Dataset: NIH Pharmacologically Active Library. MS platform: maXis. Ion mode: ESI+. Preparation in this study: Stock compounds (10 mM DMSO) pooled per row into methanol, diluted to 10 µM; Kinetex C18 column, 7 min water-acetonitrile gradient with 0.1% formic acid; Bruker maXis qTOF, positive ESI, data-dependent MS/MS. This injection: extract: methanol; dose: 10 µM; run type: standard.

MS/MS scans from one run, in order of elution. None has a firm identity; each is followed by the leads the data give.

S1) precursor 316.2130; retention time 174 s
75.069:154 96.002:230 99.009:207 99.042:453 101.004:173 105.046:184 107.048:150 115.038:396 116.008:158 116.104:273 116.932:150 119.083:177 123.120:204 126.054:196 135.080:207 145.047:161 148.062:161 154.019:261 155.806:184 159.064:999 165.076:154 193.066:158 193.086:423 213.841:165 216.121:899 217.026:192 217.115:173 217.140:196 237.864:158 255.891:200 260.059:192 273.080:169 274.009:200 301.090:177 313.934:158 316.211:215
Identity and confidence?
Best ion formula, uncertain: C16H30NO5+. A better scan would help confirm this. Much of the strong signal is not assigned to this ion.

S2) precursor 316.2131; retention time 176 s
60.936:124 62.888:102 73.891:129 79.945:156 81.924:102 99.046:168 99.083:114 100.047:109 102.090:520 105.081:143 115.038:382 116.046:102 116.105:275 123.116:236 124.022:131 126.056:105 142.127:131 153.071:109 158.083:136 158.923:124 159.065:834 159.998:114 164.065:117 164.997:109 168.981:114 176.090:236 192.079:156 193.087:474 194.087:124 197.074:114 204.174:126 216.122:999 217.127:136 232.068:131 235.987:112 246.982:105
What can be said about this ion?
Ion C16H30NO5+, likely [M+H]+ of C16H29NO5; structure open.
Annotated peaks: 102.090 = C5H12NO+; 115.038 = C5H7O3+; 116.105 = C6H14NO+; 123.116 = C9H15+ (C7H15NO5 lost); 124.022 = C2H6NO5+ (C14H24 lost); 126.056 = C6H8NO2+ (C10H22O3 lost); 153.071 = C12H9+ (C4H21NO5 lost); 159.065 = C7H11O4+ (C9H19NO lost); 176.090 = C7H14NO4+ (C9H16O lost); 204.174 = C14H22N+ (C2H8O5 lost); 216.122 = C10H18NO4+ (C6H12O lost)
Structure candidates for C16H29NO5 [M+H]+, most likely first: COC(=O)CCC(=O)OCCN1C(C)(C)CC(O)CC1(C)C, p=41%; C=C(CC(=O)OC)OOCCN1C(C)(C)CC(O)CC1(C)C, p=4%; COC(=O)CCC(=O)OCCN1C(C)(C)CCC(O)C1(C)C, p=4%; other, p=51%

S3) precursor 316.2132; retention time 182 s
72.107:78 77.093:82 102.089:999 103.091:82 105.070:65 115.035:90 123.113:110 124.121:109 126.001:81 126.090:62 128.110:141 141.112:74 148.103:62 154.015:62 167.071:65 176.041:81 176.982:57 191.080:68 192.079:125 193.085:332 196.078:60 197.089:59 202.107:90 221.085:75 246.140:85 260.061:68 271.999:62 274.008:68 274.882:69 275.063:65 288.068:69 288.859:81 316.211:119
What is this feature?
Best ion formula, uncertain: C16H30NO5+. A better scan would help confirm this.
Annotated peaks: 102.089 = C5H12NO+; 105.070 = C8H9+; 126.090 = C7H12NO+ (C9H18O4 lost); 167.071 = C9H11O3+ (C7H19NO2 lost); 202.107 = C9H16NO4+ (C7H14O lost); 316.211 = C16H30NO5+ (precursor)
Structure candidates, most likely first: COC(=O)CCC(=O)OCCN1C(C)(C)CC(O)CC1(C)C as [M+H]+, p=10%; CCC=CC[N+](C)(CCOC)CCOC(=O)CCC(=O)OC as [M]+, p=5%; COC(=O)CCC(=O)OCCN1C(C)(C)CCC(O)C1(C)C as [M+H]+, p=3%; other, p=82%

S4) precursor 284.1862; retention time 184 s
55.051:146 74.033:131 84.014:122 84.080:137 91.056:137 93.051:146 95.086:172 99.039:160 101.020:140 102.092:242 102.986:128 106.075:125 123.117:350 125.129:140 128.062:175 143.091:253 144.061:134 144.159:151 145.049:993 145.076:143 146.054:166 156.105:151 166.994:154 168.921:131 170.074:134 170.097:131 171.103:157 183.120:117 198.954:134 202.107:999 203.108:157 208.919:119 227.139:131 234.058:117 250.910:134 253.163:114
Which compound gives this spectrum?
Best ion formula, uncertain: C15H26NO4+.

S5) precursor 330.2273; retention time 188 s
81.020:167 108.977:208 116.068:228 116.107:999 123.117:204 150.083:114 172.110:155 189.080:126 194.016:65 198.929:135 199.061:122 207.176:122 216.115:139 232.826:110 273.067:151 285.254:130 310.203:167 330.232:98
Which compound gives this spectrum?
Ion C17H32NO5+, likely [M+H]+ of C17H31NO5; structure open. A better scan would help confirm this.
Annotated peaks: 116.107 = C6H14NO+; 123.117 = C9H15+; 172.110 = C12H14N+ (C5H18O5 lost); 207.176 = C14H23O+ (C3H9NO4 lost)

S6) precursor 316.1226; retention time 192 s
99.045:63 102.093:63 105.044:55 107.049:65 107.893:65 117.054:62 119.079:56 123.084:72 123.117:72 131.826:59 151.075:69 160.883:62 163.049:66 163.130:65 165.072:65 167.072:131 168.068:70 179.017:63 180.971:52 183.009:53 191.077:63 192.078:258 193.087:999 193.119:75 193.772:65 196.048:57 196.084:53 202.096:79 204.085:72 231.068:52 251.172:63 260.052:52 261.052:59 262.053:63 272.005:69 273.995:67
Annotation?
Tentatively Bumetrizole, Cc1cc(-n2nc3ccc(Cl)cc3n2)c(O)c(C(C)(C)C)c1 (C17H18ClN3O, [M+H]+). A better scan would help confirm this.
Annotated peaks: 105.044 = C6H5N2+; 107.049 = C7H7O+; 123.117 = C9H15+ (C8H4ClN3O lost); 192.078 = C14H10N+ (C3H9ClN2O lost); 196.048 = C11H6N3O+ (C6H13Cl lost); 196.084 = C12H10N3+ (C5H9ClO lost); 231.068 = C13H12ClN2+ (C4H7NO lost)
Structure candidates for C17H18ClN3O [M+H]+, most likely first: Bumetrizole, Cc1cc(-n2nc3ccc(Cl)cc3n2)c(O)c(C(C)(C)C)c1, p=53%; other, p=47%

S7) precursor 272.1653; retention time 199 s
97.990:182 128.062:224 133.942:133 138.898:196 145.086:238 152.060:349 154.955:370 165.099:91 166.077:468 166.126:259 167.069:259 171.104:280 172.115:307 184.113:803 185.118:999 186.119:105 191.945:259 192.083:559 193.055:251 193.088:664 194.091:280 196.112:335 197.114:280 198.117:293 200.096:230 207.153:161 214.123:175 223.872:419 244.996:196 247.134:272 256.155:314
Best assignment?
Best ion formula, uncertain: C17H22NO2+. Much of the strong signal is not assigned to this ion.

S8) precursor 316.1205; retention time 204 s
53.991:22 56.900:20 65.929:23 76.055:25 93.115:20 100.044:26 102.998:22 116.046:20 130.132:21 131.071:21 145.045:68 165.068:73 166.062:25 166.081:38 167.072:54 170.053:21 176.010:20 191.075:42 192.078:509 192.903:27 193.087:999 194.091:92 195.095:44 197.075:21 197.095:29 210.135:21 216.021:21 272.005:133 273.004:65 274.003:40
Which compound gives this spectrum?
Tentatively Bumetrizole, Cc1cc(-n2nc3ccc(Cl)cc3n2)c(O)c(C(C)(C)C)c1 (C17H18ClN3O, [M+H]+). A better scan would help confirm this.
Annotated peaks: 165.068 = C13H9+ (C4H10ClN3O lost); 192.078 = C14H10N+ (C3H9ClN2O lost)
Structure candidates for C17H18ClN3O [M+H]+, most likely first: Bumetrizole, Cc1cc(-n2nc3ccc(Cl)cc3n2)c(O)c(C(C)(C)C)c1, p=52%; other, p=48%

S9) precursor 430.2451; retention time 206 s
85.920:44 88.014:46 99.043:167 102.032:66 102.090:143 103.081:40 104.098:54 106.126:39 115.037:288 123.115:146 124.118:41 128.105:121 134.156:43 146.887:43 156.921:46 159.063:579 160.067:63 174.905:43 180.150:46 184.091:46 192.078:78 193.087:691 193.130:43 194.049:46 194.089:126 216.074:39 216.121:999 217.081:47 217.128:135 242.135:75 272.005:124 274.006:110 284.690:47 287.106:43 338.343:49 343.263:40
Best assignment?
Likely COC(=O)CCC(=O)OCCN1C(C)(C)CC(OC(=O)CCC(=O)OC)CC1(C)C (C21H35NO8, [M+H]+). A better scan would help confirm this.
Annotated peaks: 99.043 = C5H7O2+; 102.032 = C7H4N+; 102.090 = C5H12NO+; 115.037 = C5H7O3+; 123.115 = C9H15+; 128.105 = C7H14NO+; 159.063 = C7H11O4+; 216.121 = C10H18NO4+; 242.135 = C12H20NO4+ (C9H16O4 lost)
Structure candidates for C21H35NO8 [M+H]+, most likely first: COC(=O)CCC(=O)OCCN1C(C)(C)CC(OC(=O)CCC(=O)OC)CC1(C)C, p=71%; other, p=29%

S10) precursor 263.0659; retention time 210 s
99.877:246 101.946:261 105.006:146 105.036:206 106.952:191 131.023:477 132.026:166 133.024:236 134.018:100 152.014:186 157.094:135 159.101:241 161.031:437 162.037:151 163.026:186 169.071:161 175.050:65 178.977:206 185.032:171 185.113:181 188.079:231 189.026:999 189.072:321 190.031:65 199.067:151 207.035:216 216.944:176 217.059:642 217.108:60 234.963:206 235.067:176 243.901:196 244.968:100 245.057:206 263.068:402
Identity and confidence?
Ion formula C12H11N2O5+; adduct and structure open. Much of the strong signal is not assigned to this ion.

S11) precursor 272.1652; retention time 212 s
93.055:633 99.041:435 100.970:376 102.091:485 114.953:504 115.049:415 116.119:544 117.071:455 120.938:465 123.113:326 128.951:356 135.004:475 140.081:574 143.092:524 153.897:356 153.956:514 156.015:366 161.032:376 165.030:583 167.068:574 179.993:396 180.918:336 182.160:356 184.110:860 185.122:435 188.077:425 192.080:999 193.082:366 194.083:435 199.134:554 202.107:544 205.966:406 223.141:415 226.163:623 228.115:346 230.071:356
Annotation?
Best ion formula, uncertain: C17H22NO2+. Much of the strong signal is not assigned to this ion.

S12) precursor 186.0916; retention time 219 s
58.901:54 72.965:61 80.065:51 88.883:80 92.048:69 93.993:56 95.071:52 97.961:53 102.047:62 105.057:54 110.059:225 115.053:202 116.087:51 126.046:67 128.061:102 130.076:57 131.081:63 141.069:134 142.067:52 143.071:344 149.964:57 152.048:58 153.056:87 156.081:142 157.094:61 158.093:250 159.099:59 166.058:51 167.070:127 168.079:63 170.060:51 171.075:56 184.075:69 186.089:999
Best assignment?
Ion formula C12H12NO+; adduct and structure open.

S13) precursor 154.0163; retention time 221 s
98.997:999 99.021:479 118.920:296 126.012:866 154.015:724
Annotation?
Best ion formula, uncertain: C6H5ClN3+. A better scan would help confirm this.

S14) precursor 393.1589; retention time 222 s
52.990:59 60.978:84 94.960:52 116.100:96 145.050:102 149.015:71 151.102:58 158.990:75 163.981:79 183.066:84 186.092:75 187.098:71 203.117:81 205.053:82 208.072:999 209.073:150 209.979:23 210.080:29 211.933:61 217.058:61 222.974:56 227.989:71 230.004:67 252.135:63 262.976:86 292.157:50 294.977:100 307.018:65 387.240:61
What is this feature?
Tentatively Pirfenidone, Cc1ccc(=O)n(-c2ccccc2)c1 (C12H11NO, [2M+Na]+). Another ion of the same compound would help confirm this.
Annotated peaks: 186.092 = C12H12NO+; 208.072 = C12H11NNaO+ (C12H11NO lost)

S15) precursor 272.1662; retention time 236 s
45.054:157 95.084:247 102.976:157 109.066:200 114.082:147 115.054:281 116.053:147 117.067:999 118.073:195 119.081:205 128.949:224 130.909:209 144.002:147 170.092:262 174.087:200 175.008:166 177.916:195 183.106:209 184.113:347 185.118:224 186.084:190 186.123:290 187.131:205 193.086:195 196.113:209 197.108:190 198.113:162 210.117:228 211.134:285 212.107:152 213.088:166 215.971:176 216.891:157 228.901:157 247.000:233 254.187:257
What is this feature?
Best ion formula, uncertain: C17H22NO2+. A better scan would help confirm this. Much of the strong signal is not assigned to this ion.

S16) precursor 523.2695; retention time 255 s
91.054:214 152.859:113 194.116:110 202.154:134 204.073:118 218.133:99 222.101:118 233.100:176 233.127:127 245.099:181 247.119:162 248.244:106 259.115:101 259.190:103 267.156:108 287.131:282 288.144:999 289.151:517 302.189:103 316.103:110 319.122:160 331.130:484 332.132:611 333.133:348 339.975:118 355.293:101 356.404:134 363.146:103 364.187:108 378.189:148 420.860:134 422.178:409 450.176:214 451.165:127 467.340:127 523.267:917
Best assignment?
Tentatively COc1cc2nc(N3CCN(C(=O)OCc4ccccc4)C(C(=O)NC(C)(C)C)C3)nc(N)c2cc1OC (C27H34N6O5, [M+H]+).
Annotated peaks: 91.054 = C7H7+; 194.116 = C11H16NO2+; 202.154 = C9H20N3O2+; 204.073 = C5H10N5O4+; 222.101 = C14H12N3+; 233.127 = C13H17N2O2+; 245.099 = C7H13N6O4+; 247.119 = C12H15N4O2+; 288.144 = C14H18N5O2+; 302.189 = C22H24N+; 316.103 = C14H14N5O4+; 319.122 = C18H15N4O2+; 332.132 = C15H18N5O4+ (C12H17NO lost); 422.178 = C22H24N5O4+ (C5H11NO lost); 450.176 = C23H24N5O5+ (C4H11N lost); 523.267 = C27H35N6O5+ (precursor)
Structure candidates for C27H34N6O5 [M+H]+, most likely first: COc1cc2nc(N3CCN(C(=O)OCc4ccccc4)C(C(=O)NC(C)(C)C)C3)nc(N)c2cc1OC, p=60%; COc1cc2nc(N3CCN(C(=O)OCc4ccccc4)CC3C(=O)NC(C)(C)C)nc(N)c2cc1OC, p=15%; other, p=25%
